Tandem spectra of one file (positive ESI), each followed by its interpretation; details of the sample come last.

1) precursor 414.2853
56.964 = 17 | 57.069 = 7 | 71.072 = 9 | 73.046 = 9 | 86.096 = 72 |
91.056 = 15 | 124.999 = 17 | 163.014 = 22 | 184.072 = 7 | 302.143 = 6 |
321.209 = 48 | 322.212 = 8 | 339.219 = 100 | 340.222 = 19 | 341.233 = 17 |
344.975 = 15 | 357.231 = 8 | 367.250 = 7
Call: Small ions: 86.096 C5H12N+, 57.069 C4H9+. RT = 17.1 min

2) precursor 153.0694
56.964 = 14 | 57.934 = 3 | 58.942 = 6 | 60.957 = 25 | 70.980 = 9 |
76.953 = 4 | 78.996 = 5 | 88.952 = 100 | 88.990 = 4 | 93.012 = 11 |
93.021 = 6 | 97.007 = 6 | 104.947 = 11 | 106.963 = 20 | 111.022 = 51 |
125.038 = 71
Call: Likely metal adduct ion. RT = 17.5 min

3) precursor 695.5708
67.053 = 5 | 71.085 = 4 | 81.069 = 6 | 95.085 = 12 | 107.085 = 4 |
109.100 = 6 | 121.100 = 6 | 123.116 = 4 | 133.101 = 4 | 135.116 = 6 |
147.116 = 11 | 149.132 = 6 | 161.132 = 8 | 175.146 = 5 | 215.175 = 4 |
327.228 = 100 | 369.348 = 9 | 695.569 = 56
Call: Likely the lipid CE 20:4 (C47H76O2, [M+Na]+). RT = 17.0 min.
Peak assignments: m/z 67.053 C5H7+ | m/z 81.069 C6H9+ | m/z 95.085 C7H11+ | m/z 109.100 C8H13+ | m/z 121.100 C9H13+ | m/z 135.116 C10H15+ | m/z 147.116 C11H15+ | m/z 149.132 C11H17+ | m/z 161.132 C12H17+ | m/z 175.146 C13H19+ | m/z 327.228 C20H32NaO2+ | m/z 695.569 C47H76NaO2+ (precursor)

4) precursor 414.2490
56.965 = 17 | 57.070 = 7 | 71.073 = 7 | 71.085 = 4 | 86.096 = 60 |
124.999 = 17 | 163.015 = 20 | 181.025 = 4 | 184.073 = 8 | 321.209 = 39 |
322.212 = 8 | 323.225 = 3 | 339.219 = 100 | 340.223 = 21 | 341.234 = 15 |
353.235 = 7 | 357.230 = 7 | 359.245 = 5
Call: Small ions: 86.096 C5H12N+, 57.070 C4H9+. RT = 17.2 min

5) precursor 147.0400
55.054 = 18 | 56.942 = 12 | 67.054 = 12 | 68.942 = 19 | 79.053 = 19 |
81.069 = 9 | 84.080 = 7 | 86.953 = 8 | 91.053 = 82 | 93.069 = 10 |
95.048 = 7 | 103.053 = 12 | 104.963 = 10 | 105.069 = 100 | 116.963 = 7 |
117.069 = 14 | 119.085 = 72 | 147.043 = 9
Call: Small ions: 95.048 C6H7O+, 91.053 C7H7+, 79.053 C6H7+, 67.054 C5H7+, 55.054 C4H7+. Possible markers: 91.053 (benzyl or tropylium). RT = 16.8 min

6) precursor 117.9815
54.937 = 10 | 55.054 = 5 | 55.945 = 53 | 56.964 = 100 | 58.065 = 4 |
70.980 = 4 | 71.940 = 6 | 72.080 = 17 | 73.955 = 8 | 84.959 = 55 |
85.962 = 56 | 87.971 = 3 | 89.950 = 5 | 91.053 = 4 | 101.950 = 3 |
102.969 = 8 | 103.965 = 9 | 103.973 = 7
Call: Likely inorganic or metal-containing ion. RT = 17.2 min

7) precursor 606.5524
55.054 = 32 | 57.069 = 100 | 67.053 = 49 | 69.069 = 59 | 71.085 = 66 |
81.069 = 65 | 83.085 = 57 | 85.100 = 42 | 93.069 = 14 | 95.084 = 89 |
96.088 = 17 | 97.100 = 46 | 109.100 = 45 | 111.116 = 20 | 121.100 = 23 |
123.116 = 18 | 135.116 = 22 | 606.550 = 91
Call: Small ions: 135.116 C10H15+, 123.116 C9H15+, 121.100 C9H13+, 111.116 C8H15+, 109.100 C8H13+, 97.100 C7H13+, 95.084 C7H11+, 93.069 C7H9+, 85.100 C6H13+, 83.085 C6H11+, 81.069 C6H9+, 71.085 C5H11+, 69.069 C5H9+, 67.053 C5H7+, 57.069 C4H9+, 55.054 C4H7+. RT = 17.3 min

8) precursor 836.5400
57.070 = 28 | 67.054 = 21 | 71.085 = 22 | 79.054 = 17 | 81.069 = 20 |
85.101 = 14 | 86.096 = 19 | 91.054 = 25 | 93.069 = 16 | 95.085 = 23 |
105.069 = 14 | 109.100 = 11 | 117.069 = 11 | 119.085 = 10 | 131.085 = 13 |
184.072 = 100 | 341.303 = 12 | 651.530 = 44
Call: C46H79NO10P+; most likely C46H78NO10P as [M+H]+. No structure assigned. Class: Glycerophospholipids. RT = 16.7 min.
Peak assignments: m/z 57.070 C4H9+ | m/z 67.054 C5H7+ | m/z 71.085 C5H11+ | m/z 79.054 C6H7+ | m/z 81.069 C6H9+ | m/z 85.101 C6H13+ | m/z 86.096 C5H12N+ | m/z 91.054 C7H7+ | m/z 93.069 C7H9+ | m/z 95.085 C7H11+ | m/z 105.069 C8H9+ | m/z 109.100 C8H13+ | m/z 117.069 C9H9+ | m/z 119.085 C9H11+ | m/z 131.085 C10H11+ | m/z 184.072 C5H15NO4P+ | m/z 341.303 C21H41O3+

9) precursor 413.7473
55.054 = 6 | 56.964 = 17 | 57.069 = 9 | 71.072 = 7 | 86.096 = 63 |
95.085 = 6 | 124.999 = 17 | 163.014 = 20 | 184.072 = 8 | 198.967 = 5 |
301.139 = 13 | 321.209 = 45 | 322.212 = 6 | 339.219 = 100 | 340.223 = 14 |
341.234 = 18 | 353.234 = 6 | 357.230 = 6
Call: Small ions: 95.085 C7H11+, 86.096 C5H12N+, 57.069 C4H9+, 55.054 C4H7+. RT = 17.4 min

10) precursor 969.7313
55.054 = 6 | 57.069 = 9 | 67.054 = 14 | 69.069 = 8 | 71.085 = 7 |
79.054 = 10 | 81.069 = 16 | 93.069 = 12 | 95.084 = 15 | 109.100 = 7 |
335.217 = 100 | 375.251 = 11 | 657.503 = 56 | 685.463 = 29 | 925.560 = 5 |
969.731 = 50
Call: Best ion formula, uncertain: C57H102NaO10+. RT = 16.7 min.
Peak assignments: m/z 55.054 C4H7+ | m/z 57.069 C4H9+ | m/z 67.054 C5H7+ | m/z 69.069 C5H9+ | m/z 71.085 C5H11+ | m/z 79.054 C6H7+ | m/z 81.069 C6H9+ | m/z 93.069 C7H9+ | m/z 95.084 C7H11+ | m/z 109.100 C8H13+ | m/z 335.217 C18H32NaO4+ | m/z 375.251 C23H35O4+ | m/z 969.731 C57H102NaO10+ (precursor)

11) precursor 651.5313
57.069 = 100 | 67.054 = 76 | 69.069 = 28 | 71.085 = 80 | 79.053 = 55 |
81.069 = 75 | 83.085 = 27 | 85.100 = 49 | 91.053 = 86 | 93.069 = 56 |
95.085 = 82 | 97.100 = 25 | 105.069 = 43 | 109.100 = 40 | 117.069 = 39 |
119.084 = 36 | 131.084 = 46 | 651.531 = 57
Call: Best ion formula, uncertain: C43H71O4+. RT = 16.6 min.
Peak assignments: m/z 57.069 C4H9+ | m/z 67.054 C5H7+ | m/z 69.069 C5H9+ | m/z 71.085 C5H11+ | m/z 79.053 C6H7+ | m/z 81.069 C6H9+ | m/z 83.085 C6H11+ | m/z 85.100 C6H13+ | m/z 91.053 C7H7+ | m/z 93.069 C7H9+ | m/z 95.085 C7H11+ | m/z 97.100 C7H13+ | m/z 105.069 C8H9+ | m/z 109.100 C8H13+ | m/z 117.069 C9H9+ | m/z 119.084 C9H11+ | m/z 131.084 C10H11+ | m/z 651.531 C43H71O4+ (precursor)

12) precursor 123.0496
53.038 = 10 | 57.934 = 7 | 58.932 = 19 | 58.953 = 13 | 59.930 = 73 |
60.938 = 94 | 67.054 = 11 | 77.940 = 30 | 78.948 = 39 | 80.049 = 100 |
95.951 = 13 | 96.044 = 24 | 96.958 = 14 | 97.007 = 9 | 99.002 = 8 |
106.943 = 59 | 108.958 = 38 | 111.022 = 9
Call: Unknown. RT = 17.2 min

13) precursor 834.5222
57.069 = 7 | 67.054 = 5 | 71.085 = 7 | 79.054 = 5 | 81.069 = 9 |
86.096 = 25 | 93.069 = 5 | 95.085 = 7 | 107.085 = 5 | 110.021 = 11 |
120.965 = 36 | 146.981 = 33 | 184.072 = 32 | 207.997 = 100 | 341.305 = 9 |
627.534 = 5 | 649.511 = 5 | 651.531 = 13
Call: C44H78NNaO10P+; most likely C44H78NO10P as [M+Na]+. No structure assigned. Class: Glycerophospholipids. RT = 16.8 min.
Peak assignments: m/z 57.069 C4H9+ | m/z 67.054 C5H7+ | m/z 71.085 C5H11+ | m/z 79.054 C6H7+ | m/z 81.069 C6H9+ | m/z 86.096 C5H12N+ | m/z 93.069 C7H9+ | m/z 95.085 C7H11+ | m/z 107.085 C8H11+ | m/z 110.021 C3H5NNaO2+ | m/z 146.981 C2H5NaO4P+ | m/z 207.997 C3H8NNaO6P+ | m/z 651.531 C43H71O4+

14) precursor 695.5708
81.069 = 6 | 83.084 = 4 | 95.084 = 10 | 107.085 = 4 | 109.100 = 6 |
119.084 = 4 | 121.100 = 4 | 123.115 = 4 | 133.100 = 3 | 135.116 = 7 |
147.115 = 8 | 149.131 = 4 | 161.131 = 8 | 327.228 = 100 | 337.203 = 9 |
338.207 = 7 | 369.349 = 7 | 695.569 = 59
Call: Likely the lipid CE 20:4 (C47H76O2, [M+Na]+). RT = 17.4 min.
Peak assignments: m/z 81.069 C6H9+ | m/z 95.084 C7H11+ | m/z 109.100 C8H13+ | m/z 121.100 C9H13+ | m/z 135.116 C10H15+ | m/z 147.115 C11H15+ | m/z 161.131 C12H17+ | m/z 327.228 C20H32NaO2+ | m/z 369.349 C27H45+ | m/z 695.569 C47H76NaO2+ (precursor)

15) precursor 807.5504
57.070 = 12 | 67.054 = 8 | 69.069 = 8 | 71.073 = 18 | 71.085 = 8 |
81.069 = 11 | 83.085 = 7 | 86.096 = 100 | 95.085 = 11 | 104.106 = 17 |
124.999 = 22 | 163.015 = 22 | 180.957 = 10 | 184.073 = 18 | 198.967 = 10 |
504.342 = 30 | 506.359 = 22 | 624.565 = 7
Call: Small ions: 104.106 C5H14NO+, 95.085 C7H11+, 86.096 C5H12N+, 83.085 C6H11+, 81.069 C6H9+, 71.085 C5H11+, 69.069 C5H9+, 67.054 C5H7+, 57.070 C4H9+. Possible markers: 104.106 (choline). RT = 17.2 min

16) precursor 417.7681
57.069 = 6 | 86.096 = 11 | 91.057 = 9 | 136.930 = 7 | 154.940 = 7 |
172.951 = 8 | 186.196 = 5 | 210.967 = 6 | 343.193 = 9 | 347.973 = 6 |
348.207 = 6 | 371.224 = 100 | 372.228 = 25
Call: Small ions: 86.096 C5H12N+, 57.069 C4H9+. RT = 17.3 min

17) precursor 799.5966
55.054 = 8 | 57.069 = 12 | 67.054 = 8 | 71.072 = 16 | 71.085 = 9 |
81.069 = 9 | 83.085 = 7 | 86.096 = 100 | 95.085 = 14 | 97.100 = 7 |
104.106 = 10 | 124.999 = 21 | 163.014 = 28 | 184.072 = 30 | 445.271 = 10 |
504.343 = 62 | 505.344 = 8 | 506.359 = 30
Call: Small ions: 104.106 C5H14NO+, 97.100 C7H13+, 95.085 C7H11+, 86.096 C5H12N+, 83.085 C6H11+, 81.069 C6H9+, 71.085 C5H11+, 67.054 C5H7+, 57.069 C4H9+, 55.054 C4H7+. RT = 17.2 min

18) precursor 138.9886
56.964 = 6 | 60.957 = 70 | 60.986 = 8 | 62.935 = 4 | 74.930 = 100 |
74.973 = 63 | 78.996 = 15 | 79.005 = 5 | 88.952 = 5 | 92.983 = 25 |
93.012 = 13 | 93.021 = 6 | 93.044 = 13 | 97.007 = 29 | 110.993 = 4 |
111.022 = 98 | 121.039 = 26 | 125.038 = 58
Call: Mass differences fit CH2O2 to 92.983, CH2O2 + H2O to 74.973. RT = 17.5 min

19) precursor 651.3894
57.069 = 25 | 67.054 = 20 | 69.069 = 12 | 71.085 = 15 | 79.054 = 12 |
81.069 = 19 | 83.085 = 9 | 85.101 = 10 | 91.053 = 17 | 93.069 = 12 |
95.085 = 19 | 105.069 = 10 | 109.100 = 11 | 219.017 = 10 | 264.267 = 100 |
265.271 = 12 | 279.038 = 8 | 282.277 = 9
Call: Small ions: 109.100 C8H13+, 105.069 C8H9+, 95.085 C7H11+, 93.069 C7H9+, 91.053 C7H7+, 85.101 C6H13+, 83.085 C6H11+, 81.069 C6H9+, 79.054 C6H7+, 71.085 C5H11+, 69.069 C5H9+, 67.054 C5H7+, 57.069 C4H9+. Possible markers: 91.053 (benzyl or tropylium). RT = 17.5 min

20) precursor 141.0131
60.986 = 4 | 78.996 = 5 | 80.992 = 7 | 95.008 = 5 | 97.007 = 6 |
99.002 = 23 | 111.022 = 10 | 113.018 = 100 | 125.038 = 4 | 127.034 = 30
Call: Mass differences fit CO to 113.018, C2H2O to 99.002. RT = 17.4 min

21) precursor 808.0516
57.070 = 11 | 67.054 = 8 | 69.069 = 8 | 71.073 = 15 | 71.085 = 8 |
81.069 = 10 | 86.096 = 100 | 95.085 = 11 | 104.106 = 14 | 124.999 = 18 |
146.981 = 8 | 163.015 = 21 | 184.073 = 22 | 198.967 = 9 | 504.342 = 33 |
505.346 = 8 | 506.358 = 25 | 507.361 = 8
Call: Small ions: 104.106 C5H14NO+, 95.085 C7H11+, 86.096 C5H12N+, 81.069 C6H9+, 71.085 C5H11+, 69.069 C5H9+, 67.054 C5H7+, 57.070 C4H9+. RT = 17.2 min

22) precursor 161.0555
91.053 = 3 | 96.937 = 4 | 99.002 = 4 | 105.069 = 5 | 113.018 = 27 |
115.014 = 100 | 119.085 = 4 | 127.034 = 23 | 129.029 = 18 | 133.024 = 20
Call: Mass differences fit C2H4 to 133.024, CH4O to 129.029, C2H6O to 115.014. Small ions: 105.069 C8H9+. RT = 16.9 min

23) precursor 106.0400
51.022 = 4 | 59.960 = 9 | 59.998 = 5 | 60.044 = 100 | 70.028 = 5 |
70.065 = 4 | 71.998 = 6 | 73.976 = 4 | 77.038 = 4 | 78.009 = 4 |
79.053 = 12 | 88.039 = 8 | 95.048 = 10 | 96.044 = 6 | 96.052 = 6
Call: Unassigned. RT = 17.3 min

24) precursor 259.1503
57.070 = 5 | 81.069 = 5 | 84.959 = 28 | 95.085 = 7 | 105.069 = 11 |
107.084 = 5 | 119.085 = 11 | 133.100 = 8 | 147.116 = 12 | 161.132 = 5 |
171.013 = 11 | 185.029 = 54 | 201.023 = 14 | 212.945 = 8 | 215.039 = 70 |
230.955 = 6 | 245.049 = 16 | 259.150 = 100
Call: Small ions: 161.132 C12H17+, 147.116 C11H15+, 133.100 C10H13+, 119.085 C9H11+, 107.084 C8H11+, 105.069 C8H9+, 95.085 C7H11+, 81.069 C6H9+, 57.070 C4H9+. RT = 16.9 min

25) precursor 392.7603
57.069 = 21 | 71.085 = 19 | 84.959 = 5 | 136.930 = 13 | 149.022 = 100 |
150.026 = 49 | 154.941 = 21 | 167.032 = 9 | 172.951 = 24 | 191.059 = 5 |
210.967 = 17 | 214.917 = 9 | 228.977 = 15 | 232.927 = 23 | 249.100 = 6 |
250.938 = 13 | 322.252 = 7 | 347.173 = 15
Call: Small ions: 71.085 C5H11+, 57.069 C4H9+. RT = 17.4 min

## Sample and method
MS platform: Orbitrap Fusion Lumos
Method: C18 HSS T3, positive mode
Run type: blank
Title: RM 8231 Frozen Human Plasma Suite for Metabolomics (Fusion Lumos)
